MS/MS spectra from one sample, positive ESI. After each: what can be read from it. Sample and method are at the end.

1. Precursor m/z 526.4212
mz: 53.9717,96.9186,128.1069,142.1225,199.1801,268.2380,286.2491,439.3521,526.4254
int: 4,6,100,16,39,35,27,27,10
Ion C29H56N3O5+, likely [M+H]+ of C29H55N3O5; structure open. Class: Fatty Acyls. Estimated probability 0.86. Elutes at 5.2 min.
Annotated peaks: 526.4254: C29H56N3O5+ (precursor); 439.3521: C25H47N2O4+ (C4H9NO lost); 286.2491: C15H32N3O2+; 268.2380: C15H30N3O+; 199.1801: C11H23N2O+; 142.1225: C8H16NO+; 128.1069: C7H14NO+

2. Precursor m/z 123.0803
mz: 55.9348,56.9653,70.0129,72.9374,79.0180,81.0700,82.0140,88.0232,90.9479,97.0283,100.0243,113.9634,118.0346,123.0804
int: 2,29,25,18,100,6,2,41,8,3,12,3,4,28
Ion C8H11O+, likely [M+H]+ of C8H10O; structure open. Elutes at 5.3 min.

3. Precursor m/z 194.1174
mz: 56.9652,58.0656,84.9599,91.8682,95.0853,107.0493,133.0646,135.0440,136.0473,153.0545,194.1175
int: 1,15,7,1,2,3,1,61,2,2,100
[M]+ of C11H16NO2; best candidate, uncertain: (4-carboxyphenyl)methyl-trimethylazanium, C[N+](C)(C)Cc1ccc(C(=O)O)cc1. Estimated probability 0.57. Elutes at 5.3 min.
Annotated peaks: 194.1175: C11H16NO2+ (precursor); 135.0440: C8H7O2+ (C3H9N lost); 107.0493: C7H7O+ (C4H9NO lost); 58.0656: C3H8N+ (C8H8O2 lost)
Structure candidates for C11H16NO2 [M]+, most likely first: 0.57 (4-carboxyphenyl)methyl-trimethylazanium, C[N+](C)(C)Cc1ccc(C(=O)O)cc1; 0.06 (3-carboxyphenyl)methyl-trimethylazanium, C[N+](C)(C)Cc1cccc(C(=O)O)c1; 0.37 something else

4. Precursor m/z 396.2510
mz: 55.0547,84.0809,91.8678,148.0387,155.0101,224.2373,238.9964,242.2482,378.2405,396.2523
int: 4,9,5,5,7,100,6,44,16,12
Ion C18H39NO6P+, likely [M+H]+ of C18H38NO6P; structure open. Estimated probability 0.80. Elutes at 5.4 min.
Annotated peaks: 396.2523: C18H39NO6P+ (precursor); 378.2405: C18H37NO5P+ (H2O lost); 242.2482: C15H32NO+ (C3H7O5P lost); 224.2373: C15H30N+ (C3H9O6P lost); 155.0101: C3H8O5P+; 148.0387: C8H6NO2+; 84.0809: C5H10N+; 55.0547: C4H7+

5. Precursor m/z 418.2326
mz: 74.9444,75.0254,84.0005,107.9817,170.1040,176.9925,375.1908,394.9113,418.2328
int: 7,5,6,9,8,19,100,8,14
Tentatively the lipid LPE O-13:1 (C18H38NO6P, [M+Na]+). A better scan would help confirm this. Estimated probability 0.68. Elutes at 5.4 min.
Annotated peaks: 418.2328: C18H38NNaO6P+ (precursor); 375.1908: C16H33NaO6P+ (C2H5N lost); 176.9925: C3H7NaO5P+

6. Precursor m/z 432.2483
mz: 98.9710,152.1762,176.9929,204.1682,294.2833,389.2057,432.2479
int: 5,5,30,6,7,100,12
Ion formula probably C19H40NNaO6P+. Estimated probability 0.81. Elutes at 5.7 min.
Annotated peaks: 432.2479: C19H40NNaO6P+ (precursor); 389.2057: C17H35NaO6P+ (C2H5N lost); 176.9929: C3H7NaO5P+

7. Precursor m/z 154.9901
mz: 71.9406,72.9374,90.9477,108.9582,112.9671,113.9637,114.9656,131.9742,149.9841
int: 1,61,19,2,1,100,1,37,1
Likely inorganic or metal-containing ion. Estimated probability 0.80. Elutes at 5.7 min.

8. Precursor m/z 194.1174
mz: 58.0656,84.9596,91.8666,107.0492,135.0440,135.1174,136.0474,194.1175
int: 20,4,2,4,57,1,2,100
[M]+ of C11H16NO2; best candidate, uncertain: (4-carboxyphenyl)methyl-trimethylazanium, C[N+](C)(C)Cc1ccc(C(=O)O)cc1. Estimated probability 0.58. Elutes at 5.8 min.
Annotated peaks: 194.1175: C11H16NO2+ (precursor); 135.0440: C8H7O2+ (C3H9N lost); 107.0492: C7H7O+ (C4H9NO lost); 58.0656: C3H8N+ (C8H8O2 lost)
Structure candidates for C11H16NO2 [M]+, most likely first: 0.58 (4-carboxyphenyl)methyl-trimethylazanium, C[N+](C)(C)Cc1ccc(C(=O)O)cc1; 0.06 (3-carboxyphenyl)methyl-trimethylazanium, C[N+](C)(C)Cc1cccc(C(=O)O)c1; 0.36 something else

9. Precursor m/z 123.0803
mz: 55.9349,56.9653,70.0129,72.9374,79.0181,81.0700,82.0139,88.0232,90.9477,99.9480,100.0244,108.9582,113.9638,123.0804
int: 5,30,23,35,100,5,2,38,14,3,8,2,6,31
Ion C8H11O+, likely [M+H]+ of C8H10O; structure open. Some main peaks are unassigned, so the spectrum may be mixed. Elutes at 5.8 min.

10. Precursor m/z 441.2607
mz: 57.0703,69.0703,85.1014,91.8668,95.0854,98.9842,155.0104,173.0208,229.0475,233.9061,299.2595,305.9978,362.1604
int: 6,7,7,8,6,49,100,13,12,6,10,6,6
Tentatively the lipid LPG O-14:1 (C20H41O8P, [M+H]+). Estimated probability 0.62. Elutes at 5.9 min.
Annotated peaks: 229.0475: C6H14O7P+; 173.0208: C3H10O6P+; 155.0104: C3H8O5P+; 98.9842: H4O4P+; 95.0854: C7H11+; 85.1014: C6H13+; 69.0703: C5H9+; 57.0703: C4H9+

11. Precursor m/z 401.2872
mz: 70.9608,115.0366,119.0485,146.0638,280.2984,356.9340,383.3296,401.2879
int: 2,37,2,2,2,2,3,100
Ion C20H42NaO6+, likely [M+Na]+ of C20H42O6; structure open. A better scan would help confirm this. Estimated probability 0.80. Elutes at 6.0 min.
Annotated peaks: 401.2879: C20H42NaO6+ (precursor); 119.0485: C8H7O+; 115.0366: C3H8NaO3+

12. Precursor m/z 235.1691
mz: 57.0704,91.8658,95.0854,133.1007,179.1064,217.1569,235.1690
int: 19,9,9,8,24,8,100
Likely 3,5-Ditert-butyl-4-hydroxybenzaldehyde, CC(C)(C)c1cc(C=O)cc(C(C)(C)C)c1O (C15H22O2, [M+H]+). Estimated probability 0.82. Elutes at 6.2 min.
Annotated peaks: 235.1690: C15H23O2+ (precursor); 179.1064: C11H15O2+ from *c1cc(C=O)cc(C(C)(C)C)c1O; 133.1007: C10H13+ (C5H10O2 lost); 95.0854: C7H11+ (C8H12O2 lost); 57.0704: C4H9+ from *C(C)(C)C
Structure candidates for C15H22O2 [M+H]+, most likely first: 0.82 3,5-Ditert-butyl-4-hydroxybenzaldehyde, CC(C)(C)c1cc(C=O)cc(C(C)(C)C)c1O; 0.06 3,5-Di-tert-butylsalicylaldehyde, CC(C)(C)c1cc(C=O)c(O)c(C(C)(C)C)c1; 0.12 something else

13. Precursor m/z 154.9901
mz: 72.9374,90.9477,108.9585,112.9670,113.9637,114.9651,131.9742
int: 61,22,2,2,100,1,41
Likely inorganic or metal-containing ion. Estimated probability 0.80. Elutes at 6.2 min.

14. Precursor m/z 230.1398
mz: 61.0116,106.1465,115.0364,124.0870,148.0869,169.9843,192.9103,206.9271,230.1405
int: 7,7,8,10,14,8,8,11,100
Ion formula probably C12H16N5+. A better scan would help confirm this. Elutes at 6.3 min.

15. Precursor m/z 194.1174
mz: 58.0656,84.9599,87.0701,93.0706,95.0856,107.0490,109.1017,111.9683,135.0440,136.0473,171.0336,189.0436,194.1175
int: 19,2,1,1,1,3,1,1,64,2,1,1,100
[M]+ of C11H16NO2; best candidate, uncertain: (4-carboxyphenyl)methyl-trimethylazanium, C[N+](C)(C)Cc1ccc(C(=O)O)cc1. Estimated probability 0.58. Elutes at 6.3 min.
Annotated peaks: 194.1175: C11H16NO2+ (precursor); 135.0440: C8H7O2+ (C3H9N lost); 107.0490: C7H7O+ (C4H9NO lost); 58.0656: C3H8N+ (C8H8O2 lost)
Structure candidates for C11H16NO2 [M]+, most likely first: 0.58 (4-carboxyphenyl)methyl-trimethylazanium, C[N+](C)(C)Cc1ccc(C(=O)O)cc1; 0.06 (3-carboxyphenyl)methyl-trimethylazanium, C[N+](C)(C)Cc1cccc(C(=O)O)c1; 0.36 something else

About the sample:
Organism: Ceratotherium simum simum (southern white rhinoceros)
MS platform: Q Exactive
Preparation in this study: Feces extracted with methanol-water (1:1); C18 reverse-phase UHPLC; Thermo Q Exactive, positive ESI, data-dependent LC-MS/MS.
Material: feces
Sex: female
Method: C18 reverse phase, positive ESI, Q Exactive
Health: healthy
Latitude and longitude as deposited: 32.88 N, 117.23 W
Extract: methanol-water (1:1)
Setting: zoo
Data set: SD Zoo - Rhino fecal samples 2019
